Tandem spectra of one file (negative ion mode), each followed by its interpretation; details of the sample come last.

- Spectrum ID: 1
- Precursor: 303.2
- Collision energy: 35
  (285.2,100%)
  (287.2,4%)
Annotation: Ion formula probably C16H31O3S-. This scan alone may not settle the call. Retention 68.2 min.

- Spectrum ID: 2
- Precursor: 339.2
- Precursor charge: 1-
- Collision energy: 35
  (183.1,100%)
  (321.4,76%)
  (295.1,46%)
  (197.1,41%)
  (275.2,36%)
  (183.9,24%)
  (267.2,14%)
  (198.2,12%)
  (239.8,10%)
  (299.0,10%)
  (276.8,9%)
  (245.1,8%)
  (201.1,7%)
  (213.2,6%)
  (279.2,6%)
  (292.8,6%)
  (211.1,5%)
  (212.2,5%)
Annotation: Ion formula probably C19H31O3S-. This spectrum alone may not be enough to confirm it. Retention 66.5 min.

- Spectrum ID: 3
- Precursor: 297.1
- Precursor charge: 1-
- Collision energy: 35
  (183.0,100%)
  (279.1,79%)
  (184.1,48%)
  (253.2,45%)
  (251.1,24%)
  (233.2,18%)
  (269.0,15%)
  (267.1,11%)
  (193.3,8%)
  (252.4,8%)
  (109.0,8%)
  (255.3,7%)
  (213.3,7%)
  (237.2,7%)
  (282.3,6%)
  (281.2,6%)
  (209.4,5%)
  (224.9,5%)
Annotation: Ion formula probably C17H13O5-. Another ion of the same compound would help confirm this. Retention 73.0 min.

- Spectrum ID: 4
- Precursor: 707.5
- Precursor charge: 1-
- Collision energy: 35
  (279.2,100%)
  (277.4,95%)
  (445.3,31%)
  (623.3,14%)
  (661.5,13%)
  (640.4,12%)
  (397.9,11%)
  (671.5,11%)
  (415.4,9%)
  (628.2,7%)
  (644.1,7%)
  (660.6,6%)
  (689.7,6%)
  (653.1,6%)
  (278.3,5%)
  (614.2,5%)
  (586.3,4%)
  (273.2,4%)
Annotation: Ion formula probably C40H68O8P-. This spectrum alone may not be enough to confirm it. Retention 67.7 min.

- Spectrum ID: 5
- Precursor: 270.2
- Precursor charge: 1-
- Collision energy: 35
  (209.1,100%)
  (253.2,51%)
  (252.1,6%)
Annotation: Ion formula probably C15H28NO3-. This scan alone may not settle the call. Retention 71.4 min.

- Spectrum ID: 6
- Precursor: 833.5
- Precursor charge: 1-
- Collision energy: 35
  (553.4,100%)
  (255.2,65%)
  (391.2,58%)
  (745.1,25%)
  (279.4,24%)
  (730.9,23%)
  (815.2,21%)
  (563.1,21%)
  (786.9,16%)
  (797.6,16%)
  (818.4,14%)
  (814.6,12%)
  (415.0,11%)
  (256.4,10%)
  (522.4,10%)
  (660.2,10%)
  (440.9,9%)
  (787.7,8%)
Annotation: Ion formula probably C43H78O13P-. This spectrum alone may not be enough to confirm it. Retention 71.3 min.

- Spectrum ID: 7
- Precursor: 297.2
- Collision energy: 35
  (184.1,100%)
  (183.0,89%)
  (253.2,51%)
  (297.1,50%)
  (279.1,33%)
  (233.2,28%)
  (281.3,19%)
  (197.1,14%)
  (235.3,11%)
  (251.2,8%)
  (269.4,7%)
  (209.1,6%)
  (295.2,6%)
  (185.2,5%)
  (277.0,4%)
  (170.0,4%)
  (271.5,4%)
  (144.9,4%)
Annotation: Ion formula probably C16H25O3S-. This spectrum alone may not be enough to confirm it. Retention 70.7 min.

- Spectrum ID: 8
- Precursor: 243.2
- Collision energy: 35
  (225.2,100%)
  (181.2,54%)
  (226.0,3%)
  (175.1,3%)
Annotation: Ion formula probably C13H23O4-. This scan alone may not settle the call. Retention 69.8 min.

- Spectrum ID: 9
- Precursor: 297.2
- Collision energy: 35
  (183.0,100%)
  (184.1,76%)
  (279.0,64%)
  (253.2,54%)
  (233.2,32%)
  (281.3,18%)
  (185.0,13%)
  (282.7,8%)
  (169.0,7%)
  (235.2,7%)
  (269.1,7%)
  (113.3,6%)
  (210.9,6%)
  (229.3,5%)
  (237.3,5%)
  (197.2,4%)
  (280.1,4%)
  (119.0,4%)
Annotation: Ion formula probably C16H25O3S-. This spectrum alone may not be enough to confirm it. Retention 70.6 min.

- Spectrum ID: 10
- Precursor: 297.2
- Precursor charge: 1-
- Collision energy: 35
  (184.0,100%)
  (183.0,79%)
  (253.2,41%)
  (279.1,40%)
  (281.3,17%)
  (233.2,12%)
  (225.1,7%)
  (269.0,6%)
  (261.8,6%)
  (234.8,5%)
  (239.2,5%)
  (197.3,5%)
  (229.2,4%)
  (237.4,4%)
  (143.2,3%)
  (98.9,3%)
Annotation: Ion formula probably C16H25O3S-. This spectrum alone may not be enough to confirm it. Retention 71.1 min.

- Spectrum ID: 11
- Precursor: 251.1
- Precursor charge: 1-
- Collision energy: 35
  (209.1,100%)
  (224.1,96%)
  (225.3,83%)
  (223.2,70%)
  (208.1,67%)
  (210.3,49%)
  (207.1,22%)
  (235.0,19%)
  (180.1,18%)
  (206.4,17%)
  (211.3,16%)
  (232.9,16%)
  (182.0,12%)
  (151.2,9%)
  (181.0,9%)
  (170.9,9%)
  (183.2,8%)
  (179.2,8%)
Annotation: Ion formula probably C16H11O3-. This scan alone may not settle the call. Retention 73.0 min.

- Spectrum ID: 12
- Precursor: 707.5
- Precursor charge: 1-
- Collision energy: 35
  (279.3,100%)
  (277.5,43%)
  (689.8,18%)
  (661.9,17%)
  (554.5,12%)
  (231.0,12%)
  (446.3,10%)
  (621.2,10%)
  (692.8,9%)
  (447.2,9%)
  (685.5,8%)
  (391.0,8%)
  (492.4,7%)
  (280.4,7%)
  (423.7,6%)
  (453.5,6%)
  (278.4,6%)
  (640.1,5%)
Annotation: Ion formula probably C40H68O8P-. This spectrum alone may not be enough to confirm it. Retention 70.4 min.

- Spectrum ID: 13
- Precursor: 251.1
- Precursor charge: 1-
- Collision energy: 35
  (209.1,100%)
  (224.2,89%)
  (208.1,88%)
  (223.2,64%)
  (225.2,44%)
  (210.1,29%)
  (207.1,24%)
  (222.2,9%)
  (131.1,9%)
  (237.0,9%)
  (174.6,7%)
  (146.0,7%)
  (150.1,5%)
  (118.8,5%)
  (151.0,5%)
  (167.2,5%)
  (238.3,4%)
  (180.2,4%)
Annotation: Ion formula probably C16H11O3-. This scan alone may not settle the call. Retention 73.1 min.

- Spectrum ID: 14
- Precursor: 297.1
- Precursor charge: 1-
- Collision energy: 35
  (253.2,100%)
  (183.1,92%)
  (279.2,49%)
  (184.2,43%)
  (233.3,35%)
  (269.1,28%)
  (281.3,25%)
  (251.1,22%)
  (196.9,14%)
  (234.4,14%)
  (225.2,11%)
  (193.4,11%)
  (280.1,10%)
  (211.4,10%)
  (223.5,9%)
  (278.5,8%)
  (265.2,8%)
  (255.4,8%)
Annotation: Ion formula probably C17H13O5-. Another ion of the same compound would help confirm this. Retention 73.1 min.

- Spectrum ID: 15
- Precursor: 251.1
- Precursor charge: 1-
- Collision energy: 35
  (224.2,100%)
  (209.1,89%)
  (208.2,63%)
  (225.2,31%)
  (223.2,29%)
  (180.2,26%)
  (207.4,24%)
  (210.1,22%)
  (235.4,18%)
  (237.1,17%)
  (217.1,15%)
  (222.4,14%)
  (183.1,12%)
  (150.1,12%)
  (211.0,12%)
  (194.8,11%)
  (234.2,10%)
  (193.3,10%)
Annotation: Ion formula probably C16H11O3-. This scan alone may not settle the call. Retention 73.0 min.

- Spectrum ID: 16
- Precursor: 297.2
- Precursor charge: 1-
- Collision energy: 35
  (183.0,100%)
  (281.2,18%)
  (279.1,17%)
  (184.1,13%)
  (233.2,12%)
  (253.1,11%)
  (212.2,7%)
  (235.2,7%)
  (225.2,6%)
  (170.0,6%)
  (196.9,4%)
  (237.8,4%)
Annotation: Ion formula probably C16H25O3S-. This spectrum alone may not be enough to confirm it. Retention 66.9 min.

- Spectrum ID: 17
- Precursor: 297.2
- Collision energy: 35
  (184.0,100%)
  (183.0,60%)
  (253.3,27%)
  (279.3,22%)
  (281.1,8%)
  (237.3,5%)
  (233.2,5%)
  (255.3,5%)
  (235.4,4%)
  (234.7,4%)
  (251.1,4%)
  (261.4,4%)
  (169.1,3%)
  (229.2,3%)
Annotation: Ion formula probably C16H25O3S-. This spectrum alone may not be enough to confirm it. Retention 71.7 min.

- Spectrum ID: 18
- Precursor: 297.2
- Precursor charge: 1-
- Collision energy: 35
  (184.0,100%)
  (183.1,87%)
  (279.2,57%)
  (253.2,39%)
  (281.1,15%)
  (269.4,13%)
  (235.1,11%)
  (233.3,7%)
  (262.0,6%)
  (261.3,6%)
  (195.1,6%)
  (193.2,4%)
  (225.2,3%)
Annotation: Ion formula probably C16H25O3S-. This spectrum alone may not be enough to confirm it. Retention 71.6 min.

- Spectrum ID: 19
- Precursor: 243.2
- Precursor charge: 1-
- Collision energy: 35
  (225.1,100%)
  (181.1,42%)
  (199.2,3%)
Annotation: Ion formula probably C13H23O4-. This scan alone may not settle the call. Retention 69.9 min.

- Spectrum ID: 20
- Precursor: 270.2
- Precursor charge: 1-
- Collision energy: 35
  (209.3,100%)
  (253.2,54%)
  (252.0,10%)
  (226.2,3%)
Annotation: Ion formula probably C15H28NO3-. This scan alone may not settle the call. Retention 71.3 min.

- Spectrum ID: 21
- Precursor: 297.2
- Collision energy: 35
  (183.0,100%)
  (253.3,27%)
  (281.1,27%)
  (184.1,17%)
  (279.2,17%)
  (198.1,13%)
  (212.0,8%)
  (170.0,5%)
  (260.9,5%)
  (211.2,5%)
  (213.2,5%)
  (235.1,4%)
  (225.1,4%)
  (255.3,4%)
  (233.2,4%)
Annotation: Ion formula probably C16H25O3S-. This spectrum alone may not be enough to confirm it. Retention 67.4 min.

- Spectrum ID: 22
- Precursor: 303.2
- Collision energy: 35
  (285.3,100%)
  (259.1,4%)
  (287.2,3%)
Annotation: Ion formula probably C16H31O3S-. This scan alone may not settle the call. Retention 68.2 min.

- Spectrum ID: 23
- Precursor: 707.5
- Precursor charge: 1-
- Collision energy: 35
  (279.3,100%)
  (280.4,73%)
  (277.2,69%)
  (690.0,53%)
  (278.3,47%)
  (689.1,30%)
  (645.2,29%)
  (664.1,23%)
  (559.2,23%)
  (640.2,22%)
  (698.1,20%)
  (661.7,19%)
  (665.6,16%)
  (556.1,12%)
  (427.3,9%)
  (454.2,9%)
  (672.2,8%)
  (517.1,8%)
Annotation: Ion formula probably C40H68O8P-. This spectrum alone may not be enough to confirm it. Retention 72.1 min.

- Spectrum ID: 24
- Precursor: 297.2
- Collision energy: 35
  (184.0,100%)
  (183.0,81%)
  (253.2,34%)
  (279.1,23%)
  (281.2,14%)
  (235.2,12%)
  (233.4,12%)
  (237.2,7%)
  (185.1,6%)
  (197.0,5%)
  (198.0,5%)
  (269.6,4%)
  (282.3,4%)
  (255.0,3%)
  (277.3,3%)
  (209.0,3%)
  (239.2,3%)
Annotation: Ion formula probably C16H25O3S-. This spectrum alone may not be enough to confirm it. Retention 71.1 min.

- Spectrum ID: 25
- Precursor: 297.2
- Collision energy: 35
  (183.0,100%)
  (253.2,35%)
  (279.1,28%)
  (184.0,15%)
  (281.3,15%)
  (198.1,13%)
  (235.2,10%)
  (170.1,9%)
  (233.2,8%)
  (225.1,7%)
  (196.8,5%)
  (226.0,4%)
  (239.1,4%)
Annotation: Ion formula probably C16H25O3S-. This spectrum alone may not be enough to confirm it. Retention 66.9 min.

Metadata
Instrument: LTQ-FT (Thermo Fisher Scientific)
This injection: a blank or control run
Project: LC-MS analysis of parsley
Repository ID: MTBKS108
